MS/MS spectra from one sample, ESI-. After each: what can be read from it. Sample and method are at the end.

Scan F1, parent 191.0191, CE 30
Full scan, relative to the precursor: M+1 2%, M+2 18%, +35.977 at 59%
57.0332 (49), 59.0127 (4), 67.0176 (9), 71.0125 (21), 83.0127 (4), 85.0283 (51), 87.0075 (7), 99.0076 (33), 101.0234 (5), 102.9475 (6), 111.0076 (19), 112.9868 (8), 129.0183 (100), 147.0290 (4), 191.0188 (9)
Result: Tentatively Citric acid, O=C(O)CC(O)(CC(=O)O)C(=O)O or a related isomer (C6H8O7, [M-H]-). Retention 355 s.
Fragment ions: 57.0332 = C3H5O- | 59.0127 = C2H3O2- | 67.0176 = C4H3O- | 71.0125 = C3H3O2- | 83.0127 = C4H3O2- | 85.0283 = C4H5O2- | 87.0075 = C3H3O3- | 99.0076 = C4H3O3- | 101.0234 = C4H5O3- | 111.0076 = C5H3O3- | 112.9868 = C4HO4- | 129.0183 = C5H5O4- | 147.0290 = C5H7O5- | 191.0188 = C6H7O7- (precursor)
Candidates for C6H8O7 [M-H]-, with the chance of each: 0.37 Citric acid, O=C(O)CC(O)(CC(=O)O)C(=O)O | 0.05 Glucaro-1,4-lactone, O=C1OC(C(O)C(=O)O)C(O)C1O | 0.58 not listed

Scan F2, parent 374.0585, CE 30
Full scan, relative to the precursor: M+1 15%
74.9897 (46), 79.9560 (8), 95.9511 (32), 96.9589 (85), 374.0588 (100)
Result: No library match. Candidate ion formulas, none certain: C11H20NO9S2-, score 0.25. Retention 356 s.

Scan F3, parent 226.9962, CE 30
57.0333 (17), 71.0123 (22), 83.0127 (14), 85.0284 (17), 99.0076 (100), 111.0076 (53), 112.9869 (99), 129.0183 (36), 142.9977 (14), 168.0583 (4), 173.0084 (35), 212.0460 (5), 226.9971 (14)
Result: Ion C6H8ClO7-, likely [M-H]- of C6H9ClO7; structure open. Retention 357 s.
Fragment ions: 57.0333 = C3H5O- | 71.0123 = C3H3O2- | 83.0127 = C4H3O2- | 85.0284 = C4H5O2- | 99.0076 = C4H3O3- | 111.0076 = C5H3O3- | 112.9869 = C4HO4- | 129.0183 = C5H5O4- | 142.9977 = C5H3O5- | 173.0084 = C6H5O6-
Candidates, with the chance of each: 0.08 O=C1OC(C(O)CO)C2(O)OC12O as [M+Cl]- | 0.07 5-[(1S)-1,2-dihydroxyethyl]-4-hydroperoxyoxolane-2,3-dione, O=C1OC(C(O)CO)C(OO)C1=O as [M+Cl]- | 0.06 5-[(1S)-1,2-dihydroxyethyl]-3,3-dihydroxyoxolane-2,4-dione, O=C1OC(C(O)CO)C(=O)C1(O)O as [M+Cl]- | 0.04 O=C(O)C(O)C(O)C(Cl)C(O)C(=O)O as [M-H]- (in silico) | 0.75 not listed

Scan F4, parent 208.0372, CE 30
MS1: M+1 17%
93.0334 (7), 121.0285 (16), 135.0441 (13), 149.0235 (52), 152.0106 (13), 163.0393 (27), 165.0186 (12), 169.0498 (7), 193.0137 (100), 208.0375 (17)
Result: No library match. Candidate ion formulas, none certain: C6H11NO5P-, score 0.53. The first would be C6H12NO5P as [M-H]-. Under C6H11NO5P-: fragments: 152.0106 C3H7NO4P-, 93.0334 C6H5O-. Retention 358 s.

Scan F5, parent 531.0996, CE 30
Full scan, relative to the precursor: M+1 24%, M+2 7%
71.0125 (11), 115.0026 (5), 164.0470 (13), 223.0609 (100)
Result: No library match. Candidate ion formulas, none certain: C21H23O16-, score 0.73; C22H27O11S2-, score 0.14. The first would be C21H24O16 as [M-H]-. Under C21H23O16-: fragment formulas: 223.0609 C11H11O5-, 115.0026 C4H3O4-, 71.0125 C3H3O2-. Retention 359 s.

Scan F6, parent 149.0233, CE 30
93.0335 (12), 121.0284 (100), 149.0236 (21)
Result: Ion formula probably C8H5O3-. Retention 361 s.
Fragment ions: 93.0335 = C6H5O- | 121.0284 = C7H5O2- | 149.0236 = C8H5O3- (precursor)

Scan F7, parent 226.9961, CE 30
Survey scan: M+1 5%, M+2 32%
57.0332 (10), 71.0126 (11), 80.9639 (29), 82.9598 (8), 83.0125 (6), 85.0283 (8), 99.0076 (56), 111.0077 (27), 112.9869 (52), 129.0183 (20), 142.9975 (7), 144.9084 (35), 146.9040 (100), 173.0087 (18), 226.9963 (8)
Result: Ion formula probably C6H8ClO7-. Retention 361 s.
Fragment ions: 57.0332 = C3H5O- | 71.0126 = C3H3O2- | 83.0125 = C4H3O2- | 85.0283 = C4H5O2- | 99.0076 = C4H3O3- | 111.0077 = C5H3O3- | 112.9869 = C4HO4- | 129.0183 = C5H5O4- | 142.9975 = C5H3O5- | 173.0087 = C6H5O6- | 226.9963 = C6H8ClO7- (precursor)
Candidates, with the chance of each: 0.06 O=C(O)C(O)C(O)C(Cl)C(O)C(=O)O as [M-H]- (in silico) | 0.04 5-[(1S)-1,2-dihydroxyethyl]-3,3-dihydroxyoxolane-2,4-dione, O=C1OC(C(O)CO)C(=O)C1(O)O as [M+Cl]- | 0.03 O=C(O)C(O)C(O)C(O)C(O)C(=O)Cl as [M-H]- (in silico) | 0.03 O=C(O)C(O)C(O)C(O)C(Cl)C(=O)O as [M-H]- (in silico) | 0.84 not listed

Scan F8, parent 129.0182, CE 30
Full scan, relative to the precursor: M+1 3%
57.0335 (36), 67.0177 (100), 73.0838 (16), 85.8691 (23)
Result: Ion formula probably C5H5O4-. Retention 362 s.
Fragment ions: 57.0335 = C3H5O- | 67.0177 = C4H3O-

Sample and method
Sample origin: Arabidopsis thaliana
MS platform: Thermo Q Exactive HF hybrid Orbitrap
Run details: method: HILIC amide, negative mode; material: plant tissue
Title: Arabidopsis Nit1 knockout metabolomics
Accession: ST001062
